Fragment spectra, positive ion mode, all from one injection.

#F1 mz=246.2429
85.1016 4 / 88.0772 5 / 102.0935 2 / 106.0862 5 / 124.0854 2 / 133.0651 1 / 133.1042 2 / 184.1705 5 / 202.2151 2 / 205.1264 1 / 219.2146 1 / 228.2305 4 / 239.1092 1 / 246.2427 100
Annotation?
Ion C14H32NO2+, likely [M+H]+ of C14H31NO2; structure open. Retention 190 s.

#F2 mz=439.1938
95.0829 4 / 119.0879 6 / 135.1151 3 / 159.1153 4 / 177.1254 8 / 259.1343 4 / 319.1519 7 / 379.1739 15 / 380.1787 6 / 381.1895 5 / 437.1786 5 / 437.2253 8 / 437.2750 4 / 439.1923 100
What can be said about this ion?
Ion formula probably C20H32NaO9+. Retention 182 s.

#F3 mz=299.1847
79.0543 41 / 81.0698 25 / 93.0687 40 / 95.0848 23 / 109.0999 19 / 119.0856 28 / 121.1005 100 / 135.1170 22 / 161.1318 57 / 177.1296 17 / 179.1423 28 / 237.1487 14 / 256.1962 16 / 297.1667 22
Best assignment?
[M+H]+ of C16H26O5; best candidate, uncertain: Artemether, COC1OC2OC3(C)CCC4C(C)CCC(C1C)C24OO3. This scan alone may not settle the call. Confidence 0.53. Retention 185 s.
Candidates for C16H26O5 [M+H]+, with the chance of each: Artemether, COC1OC2OC3(C)CCC4C(C)CCC(C1C)C24OO3, p=0.53; COC1OC2OC3(C)OC24C(CC3O)C(C)CCC4C1C, p=0.07; COC1OC(OC(C)=O)C23OCCC2C(C)CCC3C1C, p=0.06; other, p=0.34
Peaks: 237.1487 = C14H21O3+ (loss of C2H6O2); 179.1423 = C12H19O+ (loss of C4H8O4); 161.1318 = C12H17+ (loss of C4H10O5); 135.1170 = C10H15+ (loss of C6H12O5); 121.1005 = C9H13+ (loss of C7H14O5); 119.0856 = C9H11+ (loss of C7H16O5); 95.0848 = C7H11+; 81.0698 = C6H9+; 79.0543 = C6H7+

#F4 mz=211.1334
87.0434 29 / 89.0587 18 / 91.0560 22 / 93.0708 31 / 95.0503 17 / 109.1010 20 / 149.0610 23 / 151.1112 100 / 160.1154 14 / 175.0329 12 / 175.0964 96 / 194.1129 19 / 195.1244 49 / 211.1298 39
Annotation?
Ion formula probably C12H19O3+. Retention 172 s.

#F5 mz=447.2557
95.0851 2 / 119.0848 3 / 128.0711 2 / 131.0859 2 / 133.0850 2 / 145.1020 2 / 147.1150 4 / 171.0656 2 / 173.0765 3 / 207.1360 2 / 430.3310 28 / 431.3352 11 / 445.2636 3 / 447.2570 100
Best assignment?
Fragments with one fitting formula: 171.0656 C8H11O4+, 131.0859 C10H11+, 95.0851 C7H11+. Retention 174 s.

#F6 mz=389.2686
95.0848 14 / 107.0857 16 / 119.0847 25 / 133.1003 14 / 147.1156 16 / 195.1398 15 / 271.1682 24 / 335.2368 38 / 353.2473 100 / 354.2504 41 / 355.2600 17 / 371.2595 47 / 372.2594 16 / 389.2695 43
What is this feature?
[M+H-H2O]+ of C24H38O5; best candidate, uncertain: 7-Ketodeoxycholic acid, CC(CCC(=O)O)C1CCC2C3C(=O)CC4CC(O)CCC4(C)C3CC(O)C12C. Class: Steroids and steroid derivatives. Confidence 0.67. Retention 184 s.
Candidates, with the chance of each: 7-Ketodeoxycholic acid, CC(CCC(=O)O)C1CCC2C3C(=O)CC4CC(O)CCC4(C)C3CC(O)C12C as [M+H-H2O]+, p=0.67; CC(CCC(=O)O)C1CCC2C3=CCC4CC(O)CCC4(C)C3=CC(O)C21C as [M+H]+, p=0.04; other, p=0.29
Peaks: 389.2695 = C24H37O4+ (precursor); 353.2473 = C24H33O2+ (loss of 2 H2O); 335.2368 = C24H31O+ (loss of 3 H2O); 271.1682 = C18H23O2+ (loss of C6H14O2); 133.1003 = C10H13+; 119.0847 = C9H11+; 107.0857 = C8H11+; 95.0848 = C7H11+

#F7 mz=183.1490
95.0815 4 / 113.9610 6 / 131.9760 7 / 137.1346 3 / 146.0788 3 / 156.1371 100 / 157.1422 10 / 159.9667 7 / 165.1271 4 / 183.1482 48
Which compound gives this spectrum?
Composition C10H19N2O+; not identified further. This scan alone may not settle the call. Retention 178 s.

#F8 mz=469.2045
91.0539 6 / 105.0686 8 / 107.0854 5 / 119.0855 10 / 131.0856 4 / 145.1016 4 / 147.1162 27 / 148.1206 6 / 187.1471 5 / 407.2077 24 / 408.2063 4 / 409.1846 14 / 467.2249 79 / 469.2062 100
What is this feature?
Composition C21H34NaO10+; not identified further. Another ion of the same compound would help confirm this. Retention 193 s.

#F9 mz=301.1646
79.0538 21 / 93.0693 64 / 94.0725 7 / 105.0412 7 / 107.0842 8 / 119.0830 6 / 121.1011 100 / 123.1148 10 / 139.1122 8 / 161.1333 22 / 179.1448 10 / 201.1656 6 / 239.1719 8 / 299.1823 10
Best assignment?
Ion formula probably C15H25O6+. This scan alone may not settle the call. Confidence 0.89. Retention 186 s.
Peaks: 161.1333 = C12H17+ (loss of C3H8O6); 139.1122 = C9H15O+ (loss of C6H10O5); 121.1011 = C9H13+ (loss of C6H12O6); 93.0693 = C7H9+; 79.0538 = C6H7+

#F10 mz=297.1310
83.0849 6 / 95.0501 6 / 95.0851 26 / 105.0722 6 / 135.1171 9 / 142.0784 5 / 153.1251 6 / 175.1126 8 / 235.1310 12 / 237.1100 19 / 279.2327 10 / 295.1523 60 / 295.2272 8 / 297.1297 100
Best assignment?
Ion formula probably C13H22NaO6+. Confidence 0.79. Retention 177 s.
Candidates for C13H22O6 [M+Na]+, with the chance of each: 4,7-diacetyloxyheptyl acetate, CC(=O)OCCCC(CCCOC(C)=O)OC(C)=O, p=0.10; other, p=0.90
Peaks: 297.1297 = C13H22NaO6+ (precursor); 237.1100 = C11H18NaO4+ (loss of C2H4O2); 235.1310 = C12H20NaO3+ (loss of CH2O3); 175.1126 = C12H15O+ (loss of CH7NaO5); 153.1251 = C8H18NaO+ (loss of C5H4O5); 135.1171 = C10H15+ (loss of C3H7NaO6); 95.0851 = C7H11+; 83.0849 = C6H11+

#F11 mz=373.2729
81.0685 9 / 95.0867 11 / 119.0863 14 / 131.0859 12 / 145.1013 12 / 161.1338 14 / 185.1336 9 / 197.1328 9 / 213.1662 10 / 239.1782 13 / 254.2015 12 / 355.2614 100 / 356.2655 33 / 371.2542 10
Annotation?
Ion formula probably C24H37O3+. Retention 193 s.

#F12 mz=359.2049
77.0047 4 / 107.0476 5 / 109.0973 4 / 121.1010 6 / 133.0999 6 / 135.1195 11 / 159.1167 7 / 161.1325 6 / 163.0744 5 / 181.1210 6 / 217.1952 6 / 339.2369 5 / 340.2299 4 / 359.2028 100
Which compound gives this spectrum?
Ion formula probably C22H31O2S+. This scan alone may not settle the call. Retention 172 s.

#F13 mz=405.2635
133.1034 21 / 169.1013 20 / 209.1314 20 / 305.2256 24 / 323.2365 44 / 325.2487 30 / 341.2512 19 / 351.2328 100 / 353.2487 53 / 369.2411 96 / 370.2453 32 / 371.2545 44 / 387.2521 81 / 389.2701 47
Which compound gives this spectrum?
Composition C24H37O5+; not identified further. Retention 178 s.

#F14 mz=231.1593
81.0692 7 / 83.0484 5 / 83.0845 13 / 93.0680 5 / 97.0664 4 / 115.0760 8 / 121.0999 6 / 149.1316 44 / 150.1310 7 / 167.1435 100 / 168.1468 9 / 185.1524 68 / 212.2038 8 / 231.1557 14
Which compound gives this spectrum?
Ion C12H23O4+, likely [M+H]+ of C12H22O4; structure open. This scan alone may not settle the call. Confidence 0.74. Retention 182 s.
Peaks: 167.1435 = C11H19O+ (loss of CH2O2 + H2O); 149.1316 = C11H17+ (loss of CH6O4); 115.0760 = C6H11O2+ (loss of C6H12O2); 83.0845 = C6H11+ (loss of C6H12O4); 83.0484 = C5H7O+ (loss of C7H16O3); 81.0692 = C6H9+ (loss of C6H14O4)

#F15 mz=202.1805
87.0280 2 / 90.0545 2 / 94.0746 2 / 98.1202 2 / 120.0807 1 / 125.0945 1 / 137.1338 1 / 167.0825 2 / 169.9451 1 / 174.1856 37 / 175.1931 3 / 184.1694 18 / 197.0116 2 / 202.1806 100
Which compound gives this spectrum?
Ion C11H24NO2+, likely [M+H]+ of C11H23NO2; structure open. This scan alone may not settle the call. Confidence 0.79. Retention 185 s.
Candidates for C11H23NO2 [M+H]+, with the chance of each: 11-aminoundecanoicacid, NCCCCCCCCCCC(=O)O, p=0.27; other, p=0.73
Peaks: 202.1806 = C11H24NO2+ (precursor); 184.1694 = C11H22NO+ (loss of H2O); 174.1856 = C10H24NO+ (loss of CO); 90.0545 = C3H8NO2+ (loss of C8H16)

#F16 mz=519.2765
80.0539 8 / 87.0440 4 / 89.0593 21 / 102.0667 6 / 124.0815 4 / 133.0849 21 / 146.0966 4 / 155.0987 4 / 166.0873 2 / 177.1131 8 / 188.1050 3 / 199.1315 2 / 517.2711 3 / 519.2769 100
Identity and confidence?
Fragments with one fitting formula: 146.0966 C10H12N+, 89.0593 C4H9O2+, 87.0440 C4H7O2+. Retention 163 s.

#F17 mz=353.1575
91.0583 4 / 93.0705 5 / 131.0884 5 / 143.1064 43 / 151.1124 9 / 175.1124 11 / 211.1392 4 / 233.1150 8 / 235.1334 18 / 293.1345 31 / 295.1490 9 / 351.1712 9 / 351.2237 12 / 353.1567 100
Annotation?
Ion formula probably C16H26NaO7+. Confidence 0.71. Retention 172 s.
Peaks: 353.1567 = C16H26NaO7+ (precursor); 235.1334 = C14H19O3+ (loss of C2H7NaO4); 233.1150 = C12H18NaO3+ (loss of C4H8O4); 175.1124 = C12H15O+ (loss of C4H11NaO6); 151.1124 = C10H15O+; 143.1064 = C8H15O2+; 93.0705 = C7H9+

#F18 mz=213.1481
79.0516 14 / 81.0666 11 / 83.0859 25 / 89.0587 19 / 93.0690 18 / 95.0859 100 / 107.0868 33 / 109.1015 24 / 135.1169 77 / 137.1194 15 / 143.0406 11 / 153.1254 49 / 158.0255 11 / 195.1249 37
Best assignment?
Ion C12H21O3+, likely [M+H]+ of C12H20O3; structure open. This scan alone may not settle the call. Confidence 0.72. Retention 178 s.
Peaks: 135.1169 = C10H15+ (loss of C2H6O3); 109.1015 = C8H13+ (loss of C4H8O3); 95.0859 = C7H11+ (loss of C5H10O3); 93.0690 = C7H9+ (loss of C5H12O3); 83.0859 = C6H11+ (loss of C6H10O3)

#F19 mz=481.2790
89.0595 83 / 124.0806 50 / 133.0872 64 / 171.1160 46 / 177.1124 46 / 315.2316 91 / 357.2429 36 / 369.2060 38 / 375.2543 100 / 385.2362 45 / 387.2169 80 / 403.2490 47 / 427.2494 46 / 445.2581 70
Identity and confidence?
Ion C26H41O8+, likely [M+H]+ of C26H40O8; structure open. Confidence 0.78. Retention 165 s.
Peaks: 445.2581 = C26H37O6+ (loss of 2 H2O); 403.2490 = C24H35O5+ (loss of C2H6O3); 387.2169 = C23H31O5+ (loss of C3H10O3); 385.2362 = C24H33O4+ (loss of C2H8O4); 369.2060 = C23H29O4+ (loss of C3H12O4); 357.2429 = C23H33O3+ (loss of C3H8O5); 315.2316 = C21H31O2+ (loss of C5H10O6); 177.1124 = C8H17O4+; 171.1160 = C13H15+; 89.0595 = C4H9O2+

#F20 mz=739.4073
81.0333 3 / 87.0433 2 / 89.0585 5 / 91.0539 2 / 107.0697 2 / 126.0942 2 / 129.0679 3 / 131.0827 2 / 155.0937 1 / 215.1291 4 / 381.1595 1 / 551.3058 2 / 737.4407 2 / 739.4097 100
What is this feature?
Ion formula probably C33H64NaO16+. Another ion of the same compound would help confirm this. Retention 170 s.

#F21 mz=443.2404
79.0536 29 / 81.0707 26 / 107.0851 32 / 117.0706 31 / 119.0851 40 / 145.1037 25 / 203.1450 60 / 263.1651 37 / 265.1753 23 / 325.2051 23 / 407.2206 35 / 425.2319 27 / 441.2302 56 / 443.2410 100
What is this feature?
Ion formula probably C24H36NaO6+. Retention 193 s.

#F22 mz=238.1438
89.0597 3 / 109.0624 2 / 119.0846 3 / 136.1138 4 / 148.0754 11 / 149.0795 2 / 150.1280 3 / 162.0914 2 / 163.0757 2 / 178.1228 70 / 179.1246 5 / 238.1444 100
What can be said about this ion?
Ion C13H20NO3+, likely [M+H]+ of C13H19NO3; structure open. This scan alone may not settle the call. Confidence 0.83. Retention 190 s.
Peaks: 238.1444 = C13H20NO3+ (precursor); 178.1228 = C11H16NO+ (loss of C2H4O2); 148.0754 = C9H10NO+ (loss of C4H10O2); 119.0846 = C9H11+ (loss of C4H9NO3)

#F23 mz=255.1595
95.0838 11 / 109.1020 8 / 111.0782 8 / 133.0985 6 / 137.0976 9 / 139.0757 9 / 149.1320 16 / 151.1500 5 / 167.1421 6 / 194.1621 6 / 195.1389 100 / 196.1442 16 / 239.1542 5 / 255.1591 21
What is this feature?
Ion formula probably C14H23O4+. Retention 188 s.

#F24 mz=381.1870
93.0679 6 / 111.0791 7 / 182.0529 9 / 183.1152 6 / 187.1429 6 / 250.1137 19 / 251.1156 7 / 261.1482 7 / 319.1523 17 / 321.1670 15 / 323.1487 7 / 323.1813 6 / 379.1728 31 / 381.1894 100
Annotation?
Ion formula probably C18H30NaO7+. This scan alone may not settle the call. Retention 180 s.

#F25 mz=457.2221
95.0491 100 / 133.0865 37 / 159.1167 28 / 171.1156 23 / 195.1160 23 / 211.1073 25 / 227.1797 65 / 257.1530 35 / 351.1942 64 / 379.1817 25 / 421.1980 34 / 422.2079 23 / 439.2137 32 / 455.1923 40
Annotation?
Fragments with one fitting formula: 159.1167 C12H15+, 95.0491 C6H7O+. Retention 170 s.

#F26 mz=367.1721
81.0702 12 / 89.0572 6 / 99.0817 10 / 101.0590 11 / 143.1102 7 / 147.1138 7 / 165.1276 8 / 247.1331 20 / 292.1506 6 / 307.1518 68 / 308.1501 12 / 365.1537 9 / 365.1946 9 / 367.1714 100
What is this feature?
Ion formula probably C17H28NaO7+. This scan alone may not settle the call. Confidence 0.83. Retention 180 s.
Peaks: 367.1714 = C17H28NaO7+ (precursor); 307.1518 = C15H24NaO5+ (loss of C2H4O2); 247.1331 = C15H19O3+ (loss of C2H9NaO4); 165.1276 = C11H17O+; 101.0590 = C5H9O2+; 81.0702 = C6H9+

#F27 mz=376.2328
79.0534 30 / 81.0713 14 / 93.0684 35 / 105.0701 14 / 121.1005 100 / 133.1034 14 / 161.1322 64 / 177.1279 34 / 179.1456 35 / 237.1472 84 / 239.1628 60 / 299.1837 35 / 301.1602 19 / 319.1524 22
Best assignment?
Composition C18H34NO7+; not identified further. This scan alone may not settle the call. Retention 187 s.

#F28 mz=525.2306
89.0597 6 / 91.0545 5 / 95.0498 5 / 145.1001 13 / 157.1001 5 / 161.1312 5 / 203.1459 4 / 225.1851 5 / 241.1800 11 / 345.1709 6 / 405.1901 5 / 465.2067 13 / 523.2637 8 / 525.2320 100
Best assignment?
Ion formula probably C24H38NaO11+. Class: Prenol lipids. Confidence 0.78. Retention 189 s.
Peaks: 525.2320 = C24H38NaO11+ (precursor); 405.1901 = C22H29O7+ (loss of C2H9NaO4); 241.1800 = C14H25O3+; 225.1851 = C14H25O2+; 145.1001 = C11H13+; 95.0498 = C6H7O+; 91.0545 = C7H7+; 89.0597 = C4H9O2+

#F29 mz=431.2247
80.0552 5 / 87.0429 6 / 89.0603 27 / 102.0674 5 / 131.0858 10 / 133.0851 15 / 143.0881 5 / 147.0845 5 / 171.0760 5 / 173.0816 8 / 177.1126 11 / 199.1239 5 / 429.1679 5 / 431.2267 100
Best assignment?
Fragments with one fitting formula: 173.0816 C9H9N4+, 171.0760 C7H11N2O3+, 131.0858 C10H11+. Retention 164 s.

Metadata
Species: Homo sapiens
Acquired on: maXis
Study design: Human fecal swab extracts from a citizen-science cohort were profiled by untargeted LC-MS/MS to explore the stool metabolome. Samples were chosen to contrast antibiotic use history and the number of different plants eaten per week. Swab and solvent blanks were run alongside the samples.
Extract: 90% ethanol
Material: feces (swab extract)
Dataset: AMG 500 09202016
